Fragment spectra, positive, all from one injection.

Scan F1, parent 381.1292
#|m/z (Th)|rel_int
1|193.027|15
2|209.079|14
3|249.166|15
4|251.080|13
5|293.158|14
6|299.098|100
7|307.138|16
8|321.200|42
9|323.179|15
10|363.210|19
Tentative composition C20H22NaO6+. This scan alone may not settle the call. Retention time: 233 s.

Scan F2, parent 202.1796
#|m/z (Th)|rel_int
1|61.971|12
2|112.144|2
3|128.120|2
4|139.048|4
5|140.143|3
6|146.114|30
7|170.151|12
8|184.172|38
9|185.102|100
Tentative composition C11H24NO2+. Some main peaks are unassigned, so the spectrum may be mixed. Retention time: 241 s.

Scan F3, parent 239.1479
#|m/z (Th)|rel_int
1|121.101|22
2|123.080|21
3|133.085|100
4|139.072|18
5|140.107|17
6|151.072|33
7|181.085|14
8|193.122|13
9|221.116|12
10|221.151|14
Tentatively pentaethylene glycol, OCCOCCOCCOCCOCCO or a related isomer (C10H22O6, [M+H]+). Retention time: 205 s.
Annotated peaks: 121.101 = C9H13+; 123.080 = C8H11O+; 133.085 = C6H13O3+
Structure candidates for C10H22O6 [M+H]+, most likely first: 43% pentaethylene glycol, OCCOCCOCCOCCOCCO; 57% none of these

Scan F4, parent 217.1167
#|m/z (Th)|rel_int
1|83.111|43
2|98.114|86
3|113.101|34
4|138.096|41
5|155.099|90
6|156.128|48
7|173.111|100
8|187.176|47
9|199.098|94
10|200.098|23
Tentative composition C9H17N2O4+. This scan alone may not settle the call. Some main peaks are unassigned, so the spectrum may be mixed. Retention time: 276 s.

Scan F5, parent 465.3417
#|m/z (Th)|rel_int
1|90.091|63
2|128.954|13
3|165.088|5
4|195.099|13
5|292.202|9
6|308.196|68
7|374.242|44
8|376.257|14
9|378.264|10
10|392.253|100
Small ions: 90.091 C4H12NO+. Tentative formulas, best first: C25H45N4O4+ (score 0.34, explains 67%). Retention time: 243 s.

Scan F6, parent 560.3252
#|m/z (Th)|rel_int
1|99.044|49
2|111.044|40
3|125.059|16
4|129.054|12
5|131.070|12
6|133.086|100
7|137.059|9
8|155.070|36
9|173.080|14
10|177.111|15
Likely formula C24H46O13 ([M+NH4]+, ion C24H50NO13+). Retention time: 208 s.
Annotated peaks: 99.044 = C5H7O2+; 111.044 = C6H7O2+; 125.059 = C7H9O2+; 129.054 = C6H9O3+; 131.070 = C6H11O3+; 133.086 = C6H13O3+; 137.059 = C8H9O2+; 155.070 = C8H11O3+; 173.080 = C8H13O4+; 177.111 = C8H17O4+

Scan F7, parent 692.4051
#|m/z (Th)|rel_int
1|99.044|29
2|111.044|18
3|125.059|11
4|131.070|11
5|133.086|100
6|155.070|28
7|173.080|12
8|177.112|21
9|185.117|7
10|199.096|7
Tentative composition C30H62NO16+. Retention time: 202 s.
Annotated peaks: 99.044 = C5H7O2+; 111.044 = C6H7O2+; 125.059 = C7H9O2+; 131.070 = C6H11O3+; 133.086 = C6H13O3+; 155.070 = C8H11O3+; 173.080 = C8H13O4+; 177.112 = C8H17O4+; 185.117 = C10H17O3+; 199.096 = C10H15O4+

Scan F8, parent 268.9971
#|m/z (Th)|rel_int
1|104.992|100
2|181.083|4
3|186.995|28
Reads as salt cluster ion (C6H9O6Na4+). This scan alone may not settle the call. Retention time: 231 s.

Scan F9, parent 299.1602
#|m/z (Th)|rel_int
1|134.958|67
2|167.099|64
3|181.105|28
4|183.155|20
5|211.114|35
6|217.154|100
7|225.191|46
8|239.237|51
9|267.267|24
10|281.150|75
Tentative composition C17H24NaO3+. Another ion of the same compound would help confirm this. Retention time: 234 s.

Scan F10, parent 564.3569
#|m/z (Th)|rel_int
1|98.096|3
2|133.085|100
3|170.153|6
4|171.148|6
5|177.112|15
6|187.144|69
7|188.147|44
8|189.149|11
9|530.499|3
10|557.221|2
[M+NH4]+ of C24H50O13; best candidate, uncertain: dodecaethylene glycol, OCCOCCOCCOCCOCCOCCOCCOCCOCCOCCOCCOCCO. Retention time: 269 s.

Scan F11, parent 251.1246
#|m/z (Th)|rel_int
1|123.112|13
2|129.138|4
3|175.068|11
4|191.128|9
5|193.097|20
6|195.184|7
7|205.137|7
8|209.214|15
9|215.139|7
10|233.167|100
Tentative composition C12H20NaO4+. This scan alone may not settle the call. Some main peaks are unassigned, so the spectrum may be mixed. Retention time: 239 s.

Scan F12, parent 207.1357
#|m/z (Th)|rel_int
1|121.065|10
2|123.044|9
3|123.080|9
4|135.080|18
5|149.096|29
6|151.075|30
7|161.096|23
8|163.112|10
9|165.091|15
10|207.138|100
Likely formula C13H18O2 ([M+H]+, ion C13H19O2+). Retention time: 212 s.
Annotated peaks: 121.065 = C8H9O+ (loss of C5H10O); 123.044 = C7H7O2+ (loss of C6H12); 123.080 = C8H11O+ (loss of C5H8O); 135.080 = C9H11O+ (loss of C4H8O); 149.096 = C10H13O+ (loss of C3H6O); 151.075 = C9H11O2+ (loss of C4H8); 161.096 = C11H13O+ (loss of C2H6O); 163.112 = C11H15O+ (loss of C2H4O); 165.091 = C10H13O2+ (loss of C3H6); 207.138 = precursor

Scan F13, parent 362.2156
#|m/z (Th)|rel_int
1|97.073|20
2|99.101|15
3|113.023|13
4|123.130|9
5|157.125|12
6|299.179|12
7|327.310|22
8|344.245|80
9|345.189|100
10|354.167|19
Mass differences fit NH3 to 345.189. Small ions: 113.023 C5H5O3+. Retention time: 208 s.

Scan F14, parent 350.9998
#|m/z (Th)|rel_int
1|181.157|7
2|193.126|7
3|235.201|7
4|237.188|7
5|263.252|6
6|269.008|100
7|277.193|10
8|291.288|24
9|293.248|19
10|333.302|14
Reads as salt cluster ion (C8H12O8Na5+). This scan alone may not settle the call. Retention time: 233 s.

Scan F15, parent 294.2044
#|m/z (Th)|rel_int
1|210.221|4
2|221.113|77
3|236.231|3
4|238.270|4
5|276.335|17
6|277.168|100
Tentative composition C17H28NO3+. Retention time: 226 s.

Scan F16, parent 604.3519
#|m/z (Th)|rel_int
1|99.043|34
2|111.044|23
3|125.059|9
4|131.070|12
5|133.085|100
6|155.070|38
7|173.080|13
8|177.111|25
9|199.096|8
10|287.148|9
Likely formula C26H50O14 ([M+NH4]+, ion C26H54NO14+). Retention time: 259 s.
Annotated peaks: 99.043 = C5H7O2+; 111.044 = C6H7O2+; 125.059 = C7H9O2+; 131.070 = C6H11O3+; 133.085 = C6H13O3+; 155.070 = C8H11O3+; 173.080 = C8H13O4+; 177.111 = C8H17O4+; 199.096 = C10H15O4+; 287.148 = C14H23O6+

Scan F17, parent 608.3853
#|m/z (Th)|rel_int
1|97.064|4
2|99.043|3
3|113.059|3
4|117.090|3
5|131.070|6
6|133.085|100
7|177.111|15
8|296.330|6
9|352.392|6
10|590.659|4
[M+NH4]+ of C26H54O14; best candidate, uncertain: HO-PEG13-OH, OCCOCCOCCOCCOCCOCCOCCOCCOCCOCCOCCOCCOCCO. Retention time: 201 s.
Annotated peaks: 131.070 = C6H11O3+; 133.085 = C6H13O3+; 177.111 = C8H17O4+; 296.330 = C20H42N+
Structure candidates for C26H54O14 [M+NH4]+, most likely first: 59% HO-PEG13-OH, OCCOCCOCCOCCOCCOCCOCCOCCOCCOCCOCCOCCOCCO; 41% none of these

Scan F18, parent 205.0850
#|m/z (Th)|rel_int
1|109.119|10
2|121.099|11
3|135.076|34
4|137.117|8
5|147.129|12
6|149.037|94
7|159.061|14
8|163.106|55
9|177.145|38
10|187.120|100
Tentative composition C12H13O3+. This scan alone may not settle the call. Some main peaks are unassigned, so the spectrum may be mixed. Retention time: 225 s.

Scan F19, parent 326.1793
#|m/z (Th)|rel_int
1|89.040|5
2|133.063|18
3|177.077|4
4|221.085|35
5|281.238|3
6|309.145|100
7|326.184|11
Composition C13H28NO8+; not identified further. This scan alone may not settle the call. Retention time: 220 s.

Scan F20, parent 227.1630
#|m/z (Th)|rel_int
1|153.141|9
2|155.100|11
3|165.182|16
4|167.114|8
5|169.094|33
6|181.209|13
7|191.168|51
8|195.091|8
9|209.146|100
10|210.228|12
Composition C13H23O3+; not identified further. This scan alone may not settle the call. Some main peaks are unassigned, so the spectrum may be mixed. Retention time: 226 s.

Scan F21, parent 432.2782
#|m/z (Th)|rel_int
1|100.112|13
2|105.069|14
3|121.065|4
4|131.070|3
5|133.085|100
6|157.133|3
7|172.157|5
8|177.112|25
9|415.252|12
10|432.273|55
Mass differences fit NH3 to 415.252. Small ions: 133.085 C6H13O3+, 105.069 C8H9+, 100.112 C6H14N+. Commonly read as 133.085 (polyethylene glycol unit), though other structures fit. Retention time: 270 s.

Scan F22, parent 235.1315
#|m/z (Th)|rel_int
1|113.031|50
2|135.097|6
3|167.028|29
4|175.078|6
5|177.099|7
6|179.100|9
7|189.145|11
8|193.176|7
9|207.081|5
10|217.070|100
Composition C14H19O3+; not identified further. This scan alone may not settle the call. Some main peaks are unassigned, so the spectrum may be mixed. Retention time: 224 s.

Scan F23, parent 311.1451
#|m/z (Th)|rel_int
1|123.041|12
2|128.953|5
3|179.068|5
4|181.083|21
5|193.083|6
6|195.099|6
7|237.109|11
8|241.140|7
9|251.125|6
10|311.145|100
Tentative composition C14H24NaO6+. Retention time: 235 s.
Annotated peaks: 123.041 = C5H8NaO2+; 179.068 = C8H12NaO3+; 181.083 = C8H14NaO3+; 193.083 = C9H14NaO3+; 195.099 = C9H16NaO3+; 237.109 = C11H18NaO4+ (loss of C3H6O2); 241.140 = C11H22NaO4+ (loss of C3H2O2); 251.125 = C12H20NaO4+ (loss of C2H4O2); 311.145 = precursor

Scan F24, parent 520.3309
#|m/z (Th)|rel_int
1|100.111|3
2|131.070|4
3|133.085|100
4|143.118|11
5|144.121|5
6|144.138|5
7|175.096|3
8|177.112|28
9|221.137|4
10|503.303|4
Likely undecaethylene glycol, OCCOCCOCCOCCOCCOCCOCCOCCOCCOCCOCCO (C22H46O12, [M+NH4]+). Class: Organooxygen compounds. Retention time: 265 s.
Annotated peaks: 131.070 = C6H11O3+; 133.085 = C6H13O3+; 177.112 = C8H17O4+; 221.137 = C10H21O5+; 503.303 = C22H47O12+ (loss of NH3)
Structure candidates for C22H46O12 [M+NH4]+, most likely first: 86% undecaethylene glycol, OCCOCCOCCOCCOCCOCCOCCOCCOCCOCCOCCO; 14% none of these

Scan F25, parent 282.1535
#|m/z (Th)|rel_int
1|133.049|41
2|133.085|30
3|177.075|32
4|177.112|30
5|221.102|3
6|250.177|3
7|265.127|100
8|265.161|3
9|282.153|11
[M+NH4]+ of C11H20O7; best candidate, uncertain: 1,3,6,9,12,15-hexaoxacycloheptadecan-2-one, O=C1OCCOCCOCCOCCOCCO1. Retention time: 272 s.
Annotated peaks: 133.049 = C5H9O4+; 133.085 = C6H13O3+; 177.075 = C7H13O5+; 177.112 = C8H17O4+; 265.127 = C11H21O7+ (loss of NH3); 282.153 = precursor
Structure candidates for C11H20O7 [M+NH4]+, most likely first: 69% 1,3,6,9,12,15-hexaoxacycloheptadecan-2-one, O=C1OCCOCCOCCOCCOCCO1; 3% 1,3,6,9,12,15-hexaoxacycloheptadecan-4-one, O=C1COCCOCCOCCOCCOCO1; 28% none of these

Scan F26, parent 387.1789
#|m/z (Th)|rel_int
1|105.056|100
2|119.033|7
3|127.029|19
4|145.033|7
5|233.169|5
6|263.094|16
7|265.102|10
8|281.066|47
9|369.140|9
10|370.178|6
Tentative composition C22H27O6+. This scan alone may not settle the call. Retention time: 201 s.

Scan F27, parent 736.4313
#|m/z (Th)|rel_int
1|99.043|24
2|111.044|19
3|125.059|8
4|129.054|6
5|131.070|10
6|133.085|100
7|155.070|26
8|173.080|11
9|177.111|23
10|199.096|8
Tentative composition C32H66NO17+. Retention time: 262 s.
Annotated peaks: 99.043 = C5H7O2+; 111.044 = C6H7O2+; 125.059 = C7H9O2+; 129.054 = C6H9O3+; 131.070 = C6H11O3+; 133.085 = C6H13O3+; 155.070 = C8H11O3+; 173.080 = C8H13O4+; 177.111 = C8H17O4+; 199.096 = C10H15O4+

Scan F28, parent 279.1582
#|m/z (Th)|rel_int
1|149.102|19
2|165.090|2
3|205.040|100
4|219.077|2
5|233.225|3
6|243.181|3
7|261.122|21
Tentative composition C16H23O4+. This scan alone may not settle the call. Some main peaks are unassigned, so the spectrum may be mixed. Retention time: 254 s.

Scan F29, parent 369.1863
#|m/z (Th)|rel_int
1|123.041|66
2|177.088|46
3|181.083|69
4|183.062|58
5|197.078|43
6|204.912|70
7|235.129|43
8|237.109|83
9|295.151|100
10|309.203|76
Unassigned. Retention time: 232 s.

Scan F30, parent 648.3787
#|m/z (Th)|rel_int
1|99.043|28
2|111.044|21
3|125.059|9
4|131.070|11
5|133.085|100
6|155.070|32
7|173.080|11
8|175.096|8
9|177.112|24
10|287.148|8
Likely formula C28H54O15 ([M+NH4]+, ion C28H58NO15+). Retention time: 258 s.
Annotated peaks: 99.043 = C5H7O2+; 111.044 = C6H7O2+; 125.059 = C7H9O2+; 131.070 = C6H11O3+; 133.085 = C6H13O3+; 155.070 = C8H11O3+; 173.080 = C8H13O4+; 175.096 = C8H15O4+; 177.112 = C8H17O4+; 287.148 = C14H23O6+

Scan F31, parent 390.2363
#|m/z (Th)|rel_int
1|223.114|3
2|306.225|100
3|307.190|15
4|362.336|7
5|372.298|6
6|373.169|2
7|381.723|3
Composition C21H32N3O4+; not identified further. This scan alone may not settle the call. Some main peaks are unassigned, so the spectrum may be mixed. Retention time: 246 s.

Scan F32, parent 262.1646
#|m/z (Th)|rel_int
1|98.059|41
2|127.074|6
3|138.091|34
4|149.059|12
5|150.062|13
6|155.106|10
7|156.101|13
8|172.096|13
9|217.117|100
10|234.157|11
Small ions: 156.101 C8H14NO2+. Retention time: 201 s.

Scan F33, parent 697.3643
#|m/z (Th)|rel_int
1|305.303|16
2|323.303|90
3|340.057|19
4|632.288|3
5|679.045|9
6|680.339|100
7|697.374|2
Mass differences fit NH3 to 680.339. Tentative formulas, best first: C36H54N2NaO10+ (score 0.42, explains 66%). Retention time: 252 s.

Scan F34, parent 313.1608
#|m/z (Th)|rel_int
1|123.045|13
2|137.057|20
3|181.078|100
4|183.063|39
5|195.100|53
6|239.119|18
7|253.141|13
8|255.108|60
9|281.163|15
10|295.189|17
Tentative composition C14H26NaO6+. This scan alone may not settle the call. Some main peaks are unassigned, so the spectrum may be mixed. Retention time: 229 s.

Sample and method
Species: Homo sapiens
Acquired on: LTQ Orbitrap Velos
Time: 0 h
Extract: MPLEx chloroform phase (lipids)
Method: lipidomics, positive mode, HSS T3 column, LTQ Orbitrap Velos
Treatment: icMERS-CoV infection
Material: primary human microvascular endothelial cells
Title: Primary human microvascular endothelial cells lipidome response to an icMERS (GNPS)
Keywords: omics, lipidomics, MERS-CoV
